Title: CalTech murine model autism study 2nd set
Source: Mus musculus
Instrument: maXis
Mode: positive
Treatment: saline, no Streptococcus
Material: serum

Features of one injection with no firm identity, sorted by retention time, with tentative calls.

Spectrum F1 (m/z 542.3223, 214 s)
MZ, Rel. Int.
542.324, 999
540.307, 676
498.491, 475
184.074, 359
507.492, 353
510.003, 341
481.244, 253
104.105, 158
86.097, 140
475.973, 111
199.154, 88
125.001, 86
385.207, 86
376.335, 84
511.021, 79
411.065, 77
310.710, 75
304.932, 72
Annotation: The ion is C28H49NO7P+. This scan alone may not settle the call.

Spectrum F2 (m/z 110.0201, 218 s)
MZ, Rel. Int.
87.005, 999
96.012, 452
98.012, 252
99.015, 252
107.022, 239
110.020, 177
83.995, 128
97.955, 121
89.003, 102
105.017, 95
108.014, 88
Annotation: Probably not a sample metabolite as such: magnesium adduct ion, MgC2H7O2Na+. This scan alone may not settle the call.

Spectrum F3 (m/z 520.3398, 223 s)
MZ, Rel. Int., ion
184.074, 999, C5H15NO4P+
520.341, 622, precursor
185.077, 54, 
125.000, 36, 
Annotation: Probably LPC 18:2, C26H50NO7P, as [M+H]+.

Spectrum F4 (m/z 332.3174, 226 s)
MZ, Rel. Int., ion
332.315, 999, precursor
284.295, 250, C18H38NO+ (CH4O2 lost)
285.304, 50, 
149.058, 46, 
118.089, 33, 
309.121, 30, 
105.036, 29, 
190.958, 27, 
88.076, 26, C4H10NO+
216.090, 26, 
307.145, 26, 
330.303, 26, 
274.179, 25, 
276.776, 23, 
154.948, 22, 
314.320, 22, 
138.932, 21, 
258.978, 21, 
Annotation: The ion is C19H42NO3+. This scan alone may not settle the call.

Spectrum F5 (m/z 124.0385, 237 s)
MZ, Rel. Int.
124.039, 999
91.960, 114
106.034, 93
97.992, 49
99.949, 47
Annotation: Best ion formula, uncertain: C6H6NO2+. This scan alone may not settle the call.

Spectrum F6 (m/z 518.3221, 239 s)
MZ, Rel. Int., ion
518.323, 999, 
146.981, 422, C2H5NaO4P+
459.250, 297, C21H41NaO7P+ (C3H9N lost)
313.276, 295, C19H37O3+
515.312, 285, 
515.816, 229, 
184.078, 137, 
104.107, 136, C5H14NO+
314.280, 123, 
516.319, 105, 
86.097, 101, C5H12N+
460.251, 62, 
257.253, 48, 
507.510, 43, 
124.998, 40, 
239.235, 40, 
212.047, 38, 
516.819, 30, 
Annotation: Probably LPC 16:0, C24H50NO7P, as [M+Na]+.

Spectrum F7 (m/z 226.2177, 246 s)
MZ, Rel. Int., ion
226.217, 999, precursor
191.180, 228, C14H23+ (H2O + NH3 lost)
209.192, 151, C14H25O+ (NH3 lost)
83.085, 75, C6H11+ (C8H17NO lost)
142.122, 41, C8H16NO+ (C6H12 lost)
114.092, 40, C6H12NO+ (C8H16 lost)
128.107, 38, C7H14NO+ (C7H14 lost)
97.066, 34, C6H9O+ (C8H19N lost)
192.183, 31, 
125.100, 25, 
97.103, 25, 
156.140, 25, C9H18NO+ (C5H10 lost)
202.983, 24, 
111.119, 23, 
123.117, 23, C9H15+ (C5H13NO lost)
193.024, 23, 
111.078, 22, 
113.096, 22, C7H13O+ (C7H15N lost)
Annotation: A weak lead: FA 14:1 amide, C14H27NO, [M+H]+.

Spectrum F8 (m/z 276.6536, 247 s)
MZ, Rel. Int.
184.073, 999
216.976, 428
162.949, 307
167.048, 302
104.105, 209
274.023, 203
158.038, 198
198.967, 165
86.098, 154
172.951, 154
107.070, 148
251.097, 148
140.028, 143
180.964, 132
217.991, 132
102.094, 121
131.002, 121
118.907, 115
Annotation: No confident match or formula.

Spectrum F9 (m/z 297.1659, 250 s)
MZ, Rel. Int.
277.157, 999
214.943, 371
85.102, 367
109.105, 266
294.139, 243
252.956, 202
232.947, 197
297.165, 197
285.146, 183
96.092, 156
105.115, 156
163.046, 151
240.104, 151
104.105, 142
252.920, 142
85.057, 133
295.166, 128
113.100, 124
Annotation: No annotation.

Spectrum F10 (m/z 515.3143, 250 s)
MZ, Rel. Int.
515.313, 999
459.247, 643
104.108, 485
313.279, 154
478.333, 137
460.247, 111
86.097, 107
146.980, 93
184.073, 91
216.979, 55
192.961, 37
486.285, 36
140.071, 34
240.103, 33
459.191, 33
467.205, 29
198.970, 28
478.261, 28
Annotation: No confident match or formula.

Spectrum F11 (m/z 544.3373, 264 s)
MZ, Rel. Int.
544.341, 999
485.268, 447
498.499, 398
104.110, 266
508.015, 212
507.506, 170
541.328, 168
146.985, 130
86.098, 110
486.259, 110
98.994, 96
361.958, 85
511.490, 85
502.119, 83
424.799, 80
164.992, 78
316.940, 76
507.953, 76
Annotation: Best ion formula, uncertain: C26H52NNaO7P+.

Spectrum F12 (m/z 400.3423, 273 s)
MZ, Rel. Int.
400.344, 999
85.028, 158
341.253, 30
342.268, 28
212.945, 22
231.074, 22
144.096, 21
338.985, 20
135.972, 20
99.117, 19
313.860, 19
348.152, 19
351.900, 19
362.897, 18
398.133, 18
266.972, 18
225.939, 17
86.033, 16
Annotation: Best ion formula, uncertain: C23H46NO4+.

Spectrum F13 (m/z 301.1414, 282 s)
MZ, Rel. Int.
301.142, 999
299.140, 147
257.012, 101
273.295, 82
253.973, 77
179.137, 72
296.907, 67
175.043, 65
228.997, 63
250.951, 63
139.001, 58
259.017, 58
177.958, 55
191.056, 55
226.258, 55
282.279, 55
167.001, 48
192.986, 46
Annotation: Best ion formula, uncertain: C16H22NaO4+. This scan alone may not settle the call.

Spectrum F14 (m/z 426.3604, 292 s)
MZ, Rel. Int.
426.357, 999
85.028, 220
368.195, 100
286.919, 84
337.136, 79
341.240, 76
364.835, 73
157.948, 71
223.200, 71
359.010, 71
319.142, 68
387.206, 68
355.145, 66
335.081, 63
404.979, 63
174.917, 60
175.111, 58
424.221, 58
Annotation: Best ion formula, uncertain: C25H48NO4+. This scan alone may not settle the call.

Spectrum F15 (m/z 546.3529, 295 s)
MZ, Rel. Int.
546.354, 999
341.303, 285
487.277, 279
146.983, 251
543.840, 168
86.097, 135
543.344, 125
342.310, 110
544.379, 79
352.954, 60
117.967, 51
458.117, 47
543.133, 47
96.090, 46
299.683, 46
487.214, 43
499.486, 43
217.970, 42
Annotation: Best ion formula, uncertain: C26H54NNaO7P+.

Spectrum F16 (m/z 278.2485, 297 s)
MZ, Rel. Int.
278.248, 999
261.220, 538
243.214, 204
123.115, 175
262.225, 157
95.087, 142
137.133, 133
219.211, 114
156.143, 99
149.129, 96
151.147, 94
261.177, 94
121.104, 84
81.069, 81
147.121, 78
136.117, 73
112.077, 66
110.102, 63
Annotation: Best ion formula, uncertain: C18H32NO+.

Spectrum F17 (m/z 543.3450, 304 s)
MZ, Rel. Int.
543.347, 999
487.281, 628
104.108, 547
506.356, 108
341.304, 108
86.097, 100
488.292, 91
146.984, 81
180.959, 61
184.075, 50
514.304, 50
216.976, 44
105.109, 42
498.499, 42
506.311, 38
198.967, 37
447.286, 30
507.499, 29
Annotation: Neutral losses: C4H8 to 487.281.

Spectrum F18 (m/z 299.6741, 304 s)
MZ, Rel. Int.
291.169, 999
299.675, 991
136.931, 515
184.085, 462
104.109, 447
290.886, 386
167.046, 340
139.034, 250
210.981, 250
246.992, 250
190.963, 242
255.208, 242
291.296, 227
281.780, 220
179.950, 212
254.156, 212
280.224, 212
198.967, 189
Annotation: Unknown.

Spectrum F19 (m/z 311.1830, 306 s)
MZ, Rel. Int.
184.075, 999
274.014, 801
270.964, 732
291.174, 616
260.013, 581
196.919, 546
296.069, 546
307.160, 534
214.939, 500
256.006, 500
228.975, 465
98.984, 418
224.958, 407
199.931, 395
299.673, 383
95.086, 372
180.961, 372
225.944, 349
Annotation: Unassigned.

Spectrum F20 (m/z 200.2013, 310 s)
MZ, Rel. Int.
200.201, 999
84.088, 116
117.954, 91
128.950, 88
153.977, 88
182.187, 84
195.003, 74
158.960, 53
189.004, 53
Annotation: Best ion formula, uncertain: C12H26NO+.

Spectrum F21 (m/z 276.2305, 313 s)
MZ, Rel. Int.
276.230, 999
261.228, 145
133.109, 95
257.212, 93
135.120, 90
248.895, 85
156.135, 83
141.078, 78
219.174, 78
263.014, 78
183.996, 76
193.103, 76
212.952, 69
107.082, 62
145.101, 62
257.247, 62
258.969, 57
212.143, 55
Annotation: The ion is C16H31NNaO+. Another ion of the same compound would help confirm this.

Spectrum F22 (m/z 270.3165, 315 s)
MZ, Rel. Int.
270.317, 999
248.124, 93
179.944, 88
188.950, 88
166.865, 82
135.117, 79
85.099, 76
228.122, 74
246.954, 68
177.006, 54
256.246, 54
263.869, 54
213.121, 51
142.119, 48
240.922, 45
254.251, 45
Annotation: Best ion formula, uncertain: C18H40N+. This scan alone may not settle the call.

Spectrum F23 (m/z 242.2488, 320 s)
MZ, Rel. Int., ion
242.249, 999, precursor
200.200, 37, C12H26NO+ (C3H6 lost)
95.084, 23, 
148.899, 22, 
88.077, 20, C4H10NO+ (C11H22 lost)
102.091, 18, C5H12NO+ (C10H20 lost)
130.124, 16, C7H16NO+ (C8H16 lost)
183.856, 16, 
133.968, 16, 
147.115, 14, 
175.067, 14, 
85.101, 13, C6H13+ (C9H19NO lost)
183.021, 13, 
158.153, 12, C9H20NO+ (C6H12 lost)
202.215, 10, C12H28NO+ (C3H4 lost)
Annotation: C15H32NO+; most likely C15H31NO as [M+H]+. No structure assigned.
Candidates for C15H31NO [M+H]+, with the chance of each: N-propyldodecanamide, CCCCCCCCCCCC(=O)NCCC 0.39; N-tridecylacetamide, CCCCCCCCCCCCCNC(C)=O 0.06; 7-methyl-N-(4-methylpentyl)octanamide, CC(C)CCCCCC(=O)NCCCC(C)C 0.06; N-dodecylpropanamide, CCCCCCCCCCCCNC(=O)CC 0.03; not listed 0.46

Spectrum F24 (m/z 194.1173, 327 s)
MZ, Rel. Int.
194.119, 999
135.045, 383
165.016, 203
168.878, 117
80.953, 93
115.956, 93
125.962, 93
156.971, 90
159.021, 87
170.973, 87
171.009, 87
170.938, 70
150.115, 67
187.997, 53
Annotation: Best ion formula, uncertain: C11H16NO2+.

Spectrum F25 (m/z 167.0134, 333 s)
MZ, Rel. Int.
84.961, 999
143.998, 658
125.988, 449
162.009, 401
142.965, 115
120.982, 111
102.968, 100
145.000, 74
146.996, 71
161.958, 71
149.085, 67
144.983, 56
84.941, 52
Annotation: Reads as inorganic or metal-containing ion.
